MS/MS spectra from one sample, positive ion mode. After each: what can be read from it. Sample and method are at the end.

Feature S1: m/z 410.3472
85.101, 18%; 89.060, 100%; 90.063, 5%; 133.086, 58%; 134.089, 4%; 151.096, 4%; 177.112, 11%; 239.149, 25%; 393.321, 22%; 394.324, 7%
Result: [M+NH4]+ of C21H44O6; a weak lead is 2-[2-[2-[2-(2-undecoxyethoxy)ethoxy]ethoxy]ethoxy]ethanol, CCCCCCCCCCCOCCOCCOCCOCCOCCO or something close to it. Confidence 0.66. tR 10.6 min.
Chance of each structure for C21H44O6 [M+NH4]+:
66% 2-[2-[2-[2-(2-undecoxyethoxy)ethoxy]ethoxy]ethoxy]ethanol, CCCCCCCCCCCOCCOCCOCCOCCOCCO
5% CC(C)CCCCCCCCOCCOCCOCCOCCOCCO
29% not listed
Peaks:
m/z 393.321 C21H45O6+ (loss of NH3)
m/z 239.149 C10H23O6+ (loss of C11H25N)
m/z 151.096 C6H15O4+
m/z 85.101 C6H13+

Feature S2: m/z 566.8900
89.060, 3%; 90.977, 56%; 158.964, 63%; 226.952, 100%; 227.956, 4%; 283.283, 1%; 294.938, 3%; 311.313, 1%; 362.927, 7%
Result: Likely inorganic or metal-containing ion. Confidence 0.80. tR 10.7 min.

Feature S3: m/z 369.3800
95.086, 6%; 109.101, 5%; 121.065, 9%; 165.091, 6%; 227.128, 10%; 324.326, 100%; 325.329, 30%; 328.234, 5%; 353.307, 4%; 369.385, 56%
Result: Fragments with one fitting formula: 109.101 C8H13+, 95.086 C7H11+. tR 10.8 min.

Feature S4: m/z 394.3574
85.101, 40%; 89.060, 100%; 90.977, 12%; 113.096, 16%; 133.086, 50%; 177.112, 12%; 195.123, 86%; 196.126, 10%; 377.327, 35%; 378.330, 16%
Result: Fragments with one fitting formula: 133.086 C6H13O3+, 113.096 C7H13O+, 89.060 C4H9O2+, 85.101 C6H13+. Commonly read as 133.086 (polyethylene glycol unit), 89.060 (polyethylene glycol unit), though other structures fit. tR 10.9 min.

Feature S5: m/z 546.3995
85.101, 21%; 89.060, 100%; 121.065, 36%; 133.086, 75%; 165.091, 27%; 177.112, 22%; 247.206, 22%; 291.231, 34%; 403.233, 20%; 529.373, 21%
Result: [M+NH4]+ of C29H52O8; a weak lead is CCCCCCCCCc1ccc(OCCOCCOCCOCCOCCOCCOCCO)cc1 or something close to it. Confidence 0.52. tR 10.7 min.
Chance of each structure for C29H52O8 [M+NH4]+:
22% CCCCCCCCCc1ccc(OCCOCCOCCOCCOCCOCCOCCO)cc1
18% CCCCCCC(C)(C)c1ccc(OCCOCCOCCOCCOCCOCCOCCO)cc1
60% not listed
Peaks:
m/z 529.373 C29H53O8+ (loss of NH3)
m/z 403.233 C20H35O8+ (loss of C9H21N)
m/z 291.231 C19H31O2+
m/z 247.206 C17H27O+
m/z 165.091 C10H13O2+
m/z 121.065 C8H9O+
m/z 85.101 C6H13+

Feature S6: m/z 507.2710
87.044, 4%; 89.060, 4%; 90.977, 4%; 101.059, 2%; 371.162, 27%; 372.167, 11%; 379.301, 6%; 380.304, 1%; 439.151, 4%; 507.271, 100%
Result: Ion formula C29H40NaO6+; adduct and structure open. This ion alone may not settle the call. tR 10.9 min.

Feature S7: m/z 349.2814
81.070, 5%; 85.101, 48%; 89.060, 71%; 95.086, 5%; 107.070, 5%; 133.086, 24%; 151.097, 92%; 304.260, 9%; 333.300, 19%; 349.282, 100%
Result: Fragments with one fitting formula: 133.086 C6H13O3+, 95.086 C7H11+, 89.060 C4H9O2+, 85.101 C6H13+, 81.070 C6H9+. Commonly read as 133.086 (polyethylene glycol unit), 89.060 (polyethylene glycol unit), though other structures fit. tR 10.9 min.

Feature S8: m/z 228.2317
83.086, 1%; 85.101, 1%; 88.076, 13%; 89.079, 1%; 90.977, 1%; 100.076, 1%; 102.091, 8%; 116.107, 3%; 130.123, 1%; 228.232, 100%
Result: Likely Tetradecanamide, CCCCCCCCCCCCCC(N)=O or a close isomer (C14H29NO, [M+H]+). Confidence 0.81. tR 10.7 min.
Chance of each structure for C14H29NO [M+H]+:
81% Tetradecanamide, CCCCCCCCCCCCCC(N)=O
19% not listed
Peaks:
m/z 228.232 precursor
m/z 130.123 C7H16NO+ (loss of C7H14)
m/z 116.107 C6H14NO+ (loss of C8H16)
m/z 102.091 C5H12NO+ (loss of C9H18)
m/z 100.076 C5H10NO+ (loss of C9H20)
m/z 88.076 C4H10NO+ (loss of C10H20)
m/z 85.101 C6H13+ (loss of C8H17NO)
m/z 83.086 C6H11+ (loss of C8H19NO)

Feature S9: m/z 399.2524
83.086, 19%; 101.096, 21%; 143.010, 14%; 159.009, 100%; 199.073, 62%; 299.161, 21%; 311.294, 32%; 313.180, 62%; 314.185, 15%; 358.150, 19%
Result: Ion formula C18H40O7P+; adduct and structure open. This scan alone may not settle the call. tR 10.8 min.

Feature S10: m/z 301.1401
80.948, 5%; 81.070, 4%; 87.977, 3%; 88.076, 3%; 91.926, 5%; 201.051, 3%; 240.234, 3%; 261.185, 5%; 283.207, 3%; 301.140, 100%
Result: Ion formula C16H22NaO4+; adduct and structure open. This scan alone may not settle the call. tR 10.6 min.

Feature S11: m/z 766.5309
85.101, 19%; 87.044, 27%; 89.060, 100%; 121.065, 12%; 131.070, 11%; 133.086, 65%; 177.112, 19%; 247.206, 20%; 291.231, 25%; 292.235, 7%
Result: [M+NH4]+ of C39H72O13; a weak lead is CCCCCCCCCc1ccc(OCCOCCOCCOCCOCCOCCOCCOCCOCCOCCOCCOCCO)cc1 or something close to it. Confidence 0.52. tR 10.6 min.
Chance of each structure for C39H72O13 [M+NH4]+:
33% CCCCCCCCCc1ccc(OCCOCCOCCOCCOCCOCCOCCOCCOCCOCCOCCOCCO)cc1
4% CCCCCCC(C)(C)c1ccc(OCCOCCOCCOCCOCCOCCOCCOCCOCCOCCOCCOCCO)cc1
63% not listed
Peaks:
m/z 291.231 C19H31O2+
m/z 247.206 C17H27O+
m/z 177.112 C8H17O4+
m/z 133.086 C6H13O3+
m/z 131.070 C6H11O3+
m/z 121.065 C8H9O+
m/z 89.060 C4H9O2+
m/z 87.044 C4H7O2+
m/z 85.101 C6H13+

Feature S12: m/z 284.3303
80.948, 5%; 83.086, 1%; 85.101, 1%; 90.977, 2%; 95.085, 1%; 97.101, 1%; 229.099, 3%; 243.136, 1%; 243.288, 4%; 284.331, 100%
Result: Fragments with one fitting formula: 85.101 C6H13+, 83.086 C6H11+. tR 10.7 min.

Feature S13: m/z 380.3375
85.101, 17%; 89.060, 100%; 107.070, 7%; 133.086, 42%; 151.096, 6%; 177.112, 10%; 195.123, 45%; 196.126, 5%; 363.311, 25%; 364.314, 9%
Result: Likely 3,6,9,12-Tetraoxatetracosan-1-ol, CCCCCCCCCCCCOCCOCCOCCOCCO or a close isomer (C20H42O5, [M+NH4]+). Confidence 0.81. tR 10.9 min.
Chance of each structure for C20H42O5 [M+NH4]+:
81% 3,6,9,12-Tetraoxatetracosan-1-ol, CCCCCCCCCCCCOCCOCCOCCOCCO
19% not listed
Peaks:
m/z 363.311 C20H43O5+ (loss of NH3)
m/z 195.123 C8H19O5+ (loss of C12H27N)
m/z 151.096 C6H15O4+
m/z 107.070 C4H11O3+
m/z 85.101 C6H13+

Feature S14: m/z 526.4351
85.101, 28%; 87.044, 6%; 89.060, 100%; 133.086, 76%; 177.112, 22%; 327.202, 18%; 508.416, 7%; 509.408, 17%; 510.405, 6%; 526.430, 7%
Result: Precursor loses NH3 to 509.408. Fragments with one fitting formula: 89.060 C4H9O2+, 87.044 C4H7O2+, 85.101 C6H13+. Commonly read as 89.060 (polyethylene glycol unit), though other structures fit. tR 10.8 min.

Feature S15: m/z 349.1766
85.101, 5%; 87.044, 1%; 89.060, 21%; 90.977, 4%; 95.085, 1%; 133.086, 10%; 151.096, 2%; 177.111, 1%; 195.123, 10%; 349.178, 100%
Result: Fragments with one fitting formula: 133.086 C6H13O3+, 95.085 C7H11+, 89.060 C4H9O2+, 87.044 C4H7O2+, 85.101 C6H13+. Commonly read as 133.086 (polyethylene glycol unit), 89.060 (polyethylene glycol unit), though other structures fit. Candidate ion formulas, none certain: C16H30O6P+ (score 0.46, explains 78%); C18H25N2O5+ (score 0.16, explains 78%). tR 10.6 min.

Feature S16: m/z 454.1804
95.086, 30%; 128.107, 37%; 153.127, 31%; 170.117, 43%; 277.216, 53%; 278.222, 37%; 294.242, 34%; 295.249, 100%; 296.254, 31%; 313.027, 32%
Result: Fragments with one fitting formula: 128.107 C7H14NO+, 95.086 C7H11+. tR 10.7 min.

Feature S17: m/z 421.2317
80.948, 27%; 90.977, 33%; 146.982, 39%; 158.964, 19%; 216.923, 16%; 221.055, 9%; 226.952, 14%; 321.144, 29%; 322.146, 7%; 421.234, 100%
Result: Likely Tri(butoxyethyl)phosphate, CCCCOCCOP(=O)(OCCOCCCC)OCCOCCCC or a close isomer (C18H39O7P, [M+Na]+). tR 10.8 min.

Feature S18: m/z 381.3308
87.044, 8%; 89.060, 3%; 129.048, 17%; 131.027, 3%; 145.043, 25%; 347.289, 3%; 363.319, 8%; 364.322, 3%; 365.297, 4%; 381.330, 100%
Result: Precursor loses H2O to 363.319. Fragments with one fitting formula: 89.060 C4H9O2+, 87.044 C4H7O2+. tR 10.6 min.

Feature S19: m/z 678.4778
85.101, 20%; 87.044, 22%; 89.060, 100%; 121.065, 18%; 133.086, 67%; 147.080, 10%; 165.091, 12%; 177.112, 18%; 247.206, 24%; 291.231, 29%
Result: [M+NH4]+ of C35H64O11; a weak lead is CCCCCCCCCc1ccc(OCCOCCOCCOCCOCCOCCOCCOCCOCCOCCO)cc1 or something close to it. Confidence 0.52. tR 10.6 min.
Chance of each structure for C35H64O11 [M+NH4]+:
18% CCCCCCCCCc1ccc(OCCOCCOCCOCCOCCOCCOCCOCCOCCOCCO)cc1
14% CCCCCCC(C)(C)c1ccc(OCCOCCOCCOCCOCCOCCOCCOCCOCCOCCO)cc1
6% CC(C)CC(C)CC(C)c1ccc(OCCOCCOCCOCCOCCOCCOCCOCCOCCOCCO)cc1
62% not listed
Peaks:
m/z 291.231 C19H31O2+
m/z 247.206 C17H27O+
m/z 177.112 C8H17O4+
m/z 165.091 C10H13O2+
m/z 147.080 C10H11O+
m/z 133.086 C6H13O3+
m/z 121.065 C8H9O+
m/z 89.060 C4H9O2+
m/z 87.044 C4H7O2+
m/z 85.101 C6H13+

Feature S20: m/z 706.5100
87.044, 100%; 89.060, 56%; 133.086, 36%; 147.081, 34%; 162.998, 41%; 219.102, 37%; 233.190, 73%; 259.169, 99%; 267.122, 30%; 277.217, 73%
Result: Ion C37H72NO11+, likely [M+NH4]+ of C37H68O11; structure open. This scan alone may not settle the call. Confidence 0.85. tR 10.8 min.
Peaks:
m/z 277.217 C18H29O2+
m/z 267.122 C14H19O5+
m/z 259.169 C17H23O2+
m/z 233.190 C16H25O+
m/z 219.102 C13H15O3+
m/z 147.081 C10H11O+
m/z 87.044 C4H7O2+

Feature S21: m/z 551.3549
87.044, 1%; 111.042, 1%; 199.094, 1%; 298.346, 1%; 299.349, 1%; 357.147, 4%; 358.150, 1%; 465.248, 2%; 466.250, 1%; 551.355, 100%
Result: Ion formula C29H52NaO8+; adduct and structure open. This scan alone may not settle the call. tR 10.7 min.

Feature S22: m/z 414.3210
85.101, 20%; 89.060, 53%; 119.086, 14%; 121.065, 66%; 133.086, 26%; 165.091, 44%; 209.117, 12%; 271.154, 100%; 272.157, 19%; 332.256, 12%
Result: Ion C23H44NO5+, likely [M+NH4]+ of C23H40O5; structure open. Confidence 0.98. tR 10.7 min.
Chance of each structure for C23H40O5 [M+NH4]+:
30% CCCCCCC(C)(C)c1ccc(OCCOCCOCCOCCO)cc1
70% not listed
Peaks:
m/z 271.154 C14H23O5+ (loss of C9H21N)
m/z 209.117 C12H17O3+
m/z 165.091 C10H13O2+
m/z 121.065 C8H9O+
m/z 119.086 C9H11+
m/z 85.101 C6H13+

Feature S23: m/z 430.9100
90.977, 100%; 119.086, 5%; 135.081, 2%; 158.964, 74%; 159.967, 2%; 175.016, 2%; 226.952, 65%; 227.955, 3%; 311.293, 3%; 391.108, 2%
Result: Likely inorganic or metal-containing ion. Confidence 0.80. tR 10.8 min.

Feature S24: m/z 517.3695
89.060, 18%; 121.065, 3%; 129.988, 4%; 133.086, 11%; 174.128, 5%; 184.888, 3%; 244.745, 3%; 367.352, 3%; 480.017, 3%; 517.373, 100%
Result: Tentative composition C26H54NaO8+. Confidence 0.53. tR 10.9 min.
Chance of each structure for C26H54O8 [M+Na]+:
46% Dodecylheptaglycol, CCCCCCCCCCCCOCCOCCOCCOCCOCCOCCOCCO
54% not listed
Peaks:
m/z 517.373 precursor
m/z 133.086 C6H13O3+
m/z 121.065 C8H9O+
m/z 89.060 C4H9O2+

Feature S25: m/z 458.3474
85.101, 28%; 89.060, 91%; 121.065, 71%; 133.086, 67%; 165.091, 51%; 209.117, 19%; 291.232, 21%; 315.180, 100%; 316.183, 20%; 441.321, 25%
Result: [M+NH4]+ of C25H44O6; a weak lead is CCCCCCCCCc1ccc(OCCOCCOCCOCCOCCO)cc1 or something close to it. Confidence 0.51. tR 10.7 min.
Chance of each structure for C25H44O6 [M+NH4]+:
28% CCCCCCC(C)(C)c1ccc(OCCOCCOCCOCCOCCO)cc1
14% CCCCCCCCCc1ccc(OCCOCCOCCOCCOCCO)cc1
58% not listed
Peaks:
m/z 441.321 C25H45O6+ (loss of NH3)
m/z 315.180 C16H27O6+ (loss of C9H21N)
m/z 209.117 C12H17O3+
m/z 165.091 C10H13O2+
m/z 121.065 C8H9O+
m/z 85.101 C6H13+

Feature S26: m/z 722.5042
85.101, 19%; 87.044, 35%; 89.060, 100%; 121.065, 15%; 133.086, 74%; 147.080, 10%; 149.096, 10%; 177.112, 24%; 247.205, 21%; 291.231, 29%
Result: [M+NH4]+ of C37H68O12; a weak lead is CCCCCCCCCc1ccc(OCCOCCOCCOCCOCCOCCOCCOCCOCCOCCOCCO)cc1 or something close to it. Confidence 0.52. tR 10.6 min.
Chance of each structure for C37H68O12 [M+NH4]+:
37% CCCCCCCCCc1ccc(OCCOCCOCCOCCOCCOCCOCCOCCOCCOCCOCCO)cc1
11% CCCCCCC(C)(C)c1ccc(OCCOCCOCCOCCOCCOCCOCCOCCOCCOCCOCCO)cc1
6% CCC(C)CCC(CC)c1ccc(OCCOCCOCCOCCOCCOCCOCCOCCOCCOCCOCCO)cc1
46% not listed
Peaks:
m/z 291.231 C19H31O2+
m/z 247.205 C17H27O+
m/z 177.112 C8H17O4+
m/z 149.096 C10H13O+
m/z 147.080 C10H11O+
m/z 133.086 C6H13O3+
m/z 121.065 C8H9O+
m/z 89.060 C4H9O2+
m/z 87.044 C4H7O2+
m/z 85.101 C6H13+

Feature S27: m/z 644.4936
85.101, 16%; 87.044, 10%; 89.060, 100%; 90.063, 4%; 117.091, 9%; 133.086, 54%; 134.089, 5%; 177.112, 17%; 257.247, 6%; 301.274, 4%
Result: [M+NH4]+ of C32H66O11; a weak lead is CCCCCCCCCCCCOCCOCCOCCOCCOCCOCCOCCOCCOCCOCCO or something close to it. Confidence 0.64. tR 10.8 min.
Chance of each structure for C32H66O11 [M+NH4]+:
64% CCCCCCCCCCCCOCCOCCOCCOCCOCCOCCOCCOCCOCCOCCO
36% not listed
Peaks:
m/z 257.247 C16H33O2+
m/z 177.112 C8H17O4+
m/z 133.086 C6H13O3+
m/z 117.091 C6H13O2+
m/z 89.060 C4H9O2+
m/z 87.044 C4H7O2+
m/z 85.101 C6H13+

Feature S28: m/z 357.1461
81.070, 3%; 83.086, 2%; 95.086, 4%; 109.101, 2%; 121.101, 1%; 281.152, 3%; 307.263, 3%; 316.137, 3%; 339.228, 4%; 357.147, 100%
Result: Fragments with one fitting formula: 121.101 C9H13+, 109.101 C8H13+, 95.086 C7H11+, 83.086 C6H11+, 81.070 C6H9+. tR 10.7 min.

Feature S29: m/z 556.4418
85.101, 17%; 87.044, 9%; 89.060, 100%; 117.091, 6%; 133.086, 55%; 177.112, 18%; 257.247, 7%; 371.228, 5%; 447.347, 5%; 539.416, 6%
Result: [M+NH4]+ of C28H58O9; a weak lead is Octaethylene glycol monododecyl ether, CCCCCCCCCCCCOCCOCCOCCOCCOCCOCCOCCOCCO or something close to it. Class: Organooxygen compounds. Confidence 0.58. tR 10.8 min.
Chance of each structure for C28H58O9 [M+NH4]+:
58% Octaethylene glycol monododecyl ether, CCCCCCCCCCCCOCCOCCOCCOCCOCCOCCOCCOCCO
42% not listed
Peaks:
m/z 539.416 C28H59O9+ (loss of NH3)
m/z 371.228 C16H35O9+ (loss of C12H27N)
m/z 257.247 C16H33O2+
m/z 177.112 C8H17O4+
m/z 133.086 C6H13O3+
m/z 117.091 C6H13O2+
m/z 89.060 C4H9O2+
m/z 87.044 C4H7O2+
m/z 85.101 C6H13+

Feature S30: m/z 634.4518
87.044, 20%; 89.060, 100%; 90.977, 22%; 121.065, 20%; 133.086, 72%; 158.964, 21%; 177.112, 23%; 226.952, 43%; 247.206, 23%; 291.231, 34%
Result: Tentatively Nonoxynol-9, CCCCCCCCCc1ccc(OCCOCCOCCOCCOCCOCCOCCOCCOCCO)cc1 (C33H60O10, [M+NH4]+). Confidence 0.61. tR 10.6 min.
Chance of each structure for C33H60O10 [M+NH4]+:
61% Nonoxynol-9, CCCCCCCCCc1ccc(OCCOCCOCCOCCOCCOCCOCCOCCOCCO)cc1
6% CCC(C)CCC(CC)c1ccc(OCCOCCOCCOCCOCCOCCOCCOCCOCCO)cc1
5% CCC(C)CC(C)(CC)c1ccc(OCCOCCOCCOCCOCCOCCOCCOCCOCCO)cc1
3% CCCCCCCCCc1ccccc1OCCOCCOCCOCCOCCOCCOCCOCCOCCO
25% not listed
Peaks:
m/z 291.231 C19H31O2+
m/z 247.206 C17H27O+
m/z 177.112 C8H17O4+
m/z 133.086 C6H13O3+
m/z 121.065 C8H9O+
m/z 89.060 C4H9O2+
m/z 87.044 C4H7O2+

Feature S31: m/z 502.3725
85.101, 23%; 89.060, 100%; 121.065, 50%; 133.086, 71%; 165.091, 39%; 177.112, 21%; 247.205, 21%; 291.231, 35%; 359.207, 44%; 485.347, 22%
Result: [M+NH4]+ of C27H48O7; a weak lead is CCCCCCCCCc1ccc(OCCOCCOCCOCCOCCOCCO)cc1 or something close to it. Class: Benzene and substituted derivatives. Confidence 0.51. tR 10.7 min.
Chance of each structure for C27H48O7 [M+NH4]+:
21% CCCCCCC(C)(C)c1ccc(OCCOCCOCCOCCOCCOCCO)cc1
14% CCCCCCCCCc1ccc(OCCOCCOCCOCCOCCOCCO)cc1
65% not listed
Peaks:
m/z 485.347 C27H49O7+ (loss of NH3)
m/z 359.207 C18H31O7+ (loss of C9H21N)
m/z 247.205 C17H27O+
m/z 165.091 C10H13O2+
m/z 121.065 C8H9O+
m/z 85.101 C6H13+

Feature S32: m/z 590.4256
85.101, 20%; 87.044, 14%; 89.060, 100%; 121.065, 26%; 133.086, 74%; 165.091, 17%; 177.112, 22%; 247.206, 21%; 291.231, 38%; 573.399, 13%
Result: [M+NH4]+ of C31H56O9; a weak lead is CCCCCCCCCc1ccc(OCCOCCOCCOCCOCCOCCOCCOCCO)cc1 or something close to it. Class: Phenol ethers. Confidence 0.52. tR 10.7 min.
Chance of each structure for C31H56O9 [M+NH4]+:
30% CCCCCCCCCc1ccc(OCCOCCOCCOCCOCCOCCOCCOCCO)cc1
20% CCCCCCC(C)(C)c1ccc(OCCOCCOCCOCCOCCOCCOCCOCCO)cc1
50% not listed
Peaks:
m/z 573.399 C31H57O9+ (loss of NH3)
m/z 291.231 C19H31O2+
m/z 247.206 C17H27O+
m/z 165.091 C10H13O2+
m/z 121.065 C8H9O+
m/z 87.044 C4H7O2+
m/z 85.101 C6H13+

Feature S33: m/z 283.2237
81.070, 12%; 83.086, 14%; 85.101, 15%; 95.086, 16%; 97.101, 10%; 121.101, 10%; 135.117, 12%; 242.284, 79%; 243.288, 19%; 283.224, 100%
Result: Ion formula C15H32NaO3+; adduct and structure open. This ion alone may not settle the call. tR 10.7 min.

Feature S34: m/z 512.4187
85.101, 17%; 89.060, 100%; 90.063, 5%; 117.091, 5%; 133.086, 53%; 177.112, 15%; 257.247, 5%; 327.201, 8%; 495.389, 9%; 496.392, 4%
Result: [M+NH4]+ of C26H54O8; a weak lead is Dodecylheptaglycol, CCCCCCCCCCCCOCCOCCOCCOCCOCCOCCOCCO or something close to it. Confidence 0.51. tR 10.8 min.
Chance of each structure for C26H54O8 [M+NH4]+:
51% Dodecylheptaglycol, CCCCCCCCCCCCOCCOCCOCCOCCOCCOCCOCCO
49% not listed
Peaks:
m/z 495.389 C26H55O8+ (loss of NH3)
m/z 327.201 C14H31O8+ (loss of C12H27N)
m/z 257.247 C16H33O2+
m/z 177.112 C8H17O4+
m/z 133.086 C6H13O3+
m/z 117.091 C6H13O2+
m/z 89.060 C4H9O2+
m/z 85.101 C6H13+

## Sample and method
Source given for the study: environmental samples
MS platform: Q Exactive
Preparation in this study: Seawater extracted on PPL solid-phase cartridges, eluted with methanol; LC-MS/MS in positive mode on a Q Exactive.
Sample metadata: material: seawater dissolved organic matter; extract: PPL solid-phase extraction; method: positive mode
Project: Marine DOM Hawaii K-Bay Survey
Keywords: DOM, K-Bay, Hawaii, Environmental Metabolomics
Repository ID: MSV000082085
